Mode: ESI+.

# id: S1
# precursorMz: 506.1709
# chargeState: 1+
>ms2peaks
(149.044,100) C5H9O5+|(113.023,92) C5H5O3+|(69.034,90) C4H5O+|
(85.028,88) C4H5O2+|(71.049,51) C4H7O+|(103.039,50) C4H7O3+|
(97.028,37) C5H5O2+|(111.044,27) C6H7O2+|(129.055,19) C6H9O3+|
(83.049,12) C5H7O+|(115.039,8) C5H7O3+|(259.082,8) C11H15O7+|
(57.034,7) C3H5O+|(79.981,6)|(111.108,5)|
(87.044,5) C4H7O2+|(104.911,5)|(53.998,4)
$$$$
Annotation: Tentative composition C17H32NO16+. (p = 0.51). RT = 93 s

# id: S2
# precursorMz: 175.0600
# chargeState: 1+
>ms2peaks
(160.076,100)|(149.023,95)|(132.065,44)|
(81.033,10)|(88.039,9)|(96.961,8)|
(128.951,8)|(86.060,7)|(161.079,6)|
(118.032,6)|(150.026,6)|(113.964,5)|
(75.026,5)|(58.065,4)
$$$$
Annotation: Tentative composition C7H11O5+. Another ion of the same compound would help confirm this. Some main peaks are unassigned, so the spectrum may be mixed. RT = 94 s

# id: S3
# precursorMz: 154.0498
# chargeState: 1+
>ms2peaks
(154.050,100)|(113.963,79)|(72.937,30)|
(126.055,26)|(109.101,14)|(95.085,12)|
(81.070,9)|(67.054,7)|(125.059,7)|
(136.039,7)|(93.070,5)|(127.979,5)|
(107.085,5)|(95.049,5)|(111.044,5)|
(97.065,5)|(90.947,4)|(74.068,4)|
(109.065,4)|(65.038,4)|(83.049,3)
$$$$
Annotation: Ion C7H8NO3+, likely [M+H]+ of C7H7NO3; structure open. RT = 97 s

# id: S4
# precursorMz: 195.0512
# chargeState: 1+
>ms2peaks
(81.033,100) C5H5O+|(177.040,84) C7H5N4O2+ (loss of H2O)|(163.075,41)|
(195.051,38) precursor|(109.028,27)|(108.055,13) C5H6N3+ (loss of C2HNO3)|
(177.090,11)|(125.071,11)|(106.040,10) C5H4N3+ (loss of C2H3NO3)|
(89.060,10)|(140.034,9) C6H6NO3+ (loss of CHN3)|(163.039,9)|
(177.164,8)|(127.039,8)|(85.028,7) C4H5O2+|
(135.043,6)|(69.033,6) C4H5O+|(71.049,5) C4H7O+|
(99.044,5) C5H7O2+ (loss of C2N4O)|(95.086,5)|(161.096,5)|
(146.060,5)
$$$$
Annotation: Ion C7H7N4O3+, likely [M+H]+ of C7H6N4O3; structure open. (p = 0.87). RT = 98 s.
Candidates for C7H6N4O3 [M+H]+, with the chance of each: Nc1nc2c(c(=O)[nH]1)C(C(=O)O)C=N2 4%; 1-methyl-8H-pteridine-2,4,7-trione, Cn1c(=O)[nH]c(=O)c2ncc(=O)[nH]c21 3%; 6-(hydroxymethyl)-1H-pteridine-2,4-dione, O=c1nc2[nH]cc(CO)nc-2c(=O)[nH]1 3%; something else 90%

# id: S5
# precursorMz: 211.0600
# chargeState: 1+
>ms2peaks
(149.060,100) C9H9O2+ (loss of CH2O3)|(195.076,96)|(97.028,48) C5H5O2+|
(81.034,46) C5H5O+|(105.033,44) C7H5O+|(129.018,41) C5H5O4+ (loss of C5H6O)|
(109.028,27) C6H5O2+|(140.034,25)|(69.034,24) C4H5O+|
(177.041,21)|(115.039,20) C5H7O3+ (loss of C5H4O2)|(125.071,19)|
(139.003,18)|(85.028,18) C4H5O2+|(165.019,15) C8H5O4+ (loss of C2H6O)|
(87.044,14) C4H7O2+|(111.008,14) C5H3O3+|(96.044,13)|
(81.070,9) C6H9+|(157.049,8) C7H9O4+ (loss of C3H2O)|(192.065,7)|
(95.049,7) C6H7O+
$$$$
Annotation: Ion C10H11O5+, likely [M+H]+ of C10H10O5; structure open. (p = 0.84). RT = 98 s

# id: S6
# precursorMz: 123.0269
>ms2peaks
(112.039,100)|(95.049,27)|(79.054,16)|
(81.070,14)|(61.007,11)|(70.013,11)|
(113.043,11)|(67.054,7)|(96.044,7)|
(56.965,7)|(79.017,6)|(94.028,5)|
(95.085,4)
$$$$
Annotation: Tentative composition C6H4NO2+. What was isolated is the M+1 isotope of that ion. RT = 98 s

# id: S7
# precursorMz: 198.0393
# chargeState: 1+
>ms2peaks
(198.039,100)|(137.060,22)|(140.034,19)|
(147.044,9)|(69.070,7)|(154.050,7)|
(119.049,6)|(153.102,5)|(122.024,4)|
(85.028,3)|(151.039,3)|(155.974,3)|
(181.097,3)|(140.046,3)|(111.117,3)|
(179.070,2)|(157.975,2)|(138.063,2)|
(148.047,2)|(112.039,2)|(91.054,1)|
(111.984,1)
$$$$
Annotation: Tentative composition C8H8NO5+. Another ion of the same compound would help confirm this. RT = 104 s

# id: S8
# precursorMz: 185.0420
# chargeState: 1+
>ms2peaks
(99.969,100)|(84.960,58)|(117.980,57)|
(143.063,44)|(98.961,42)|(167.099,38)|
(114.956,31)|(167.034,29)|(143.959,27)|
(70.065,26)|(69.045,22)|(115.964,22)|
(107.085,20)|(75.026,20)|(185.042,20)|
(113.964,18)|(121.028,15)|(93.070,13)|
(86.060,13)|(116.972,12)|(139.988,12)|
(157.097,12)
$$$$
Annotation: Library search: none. Formula: undetermined. By mass alone: 69.045 C3H5N2+. RT = 104 s

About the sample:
Organisms in the study include: Aspergillaceae sp., Meruliaceae sp.
Instrument: Q Exactive Plus
Sample: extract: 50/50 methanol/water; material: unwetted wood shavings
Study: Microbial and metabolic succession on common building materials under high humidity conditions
Keywords: metabolomics, built environment, wood
Accession: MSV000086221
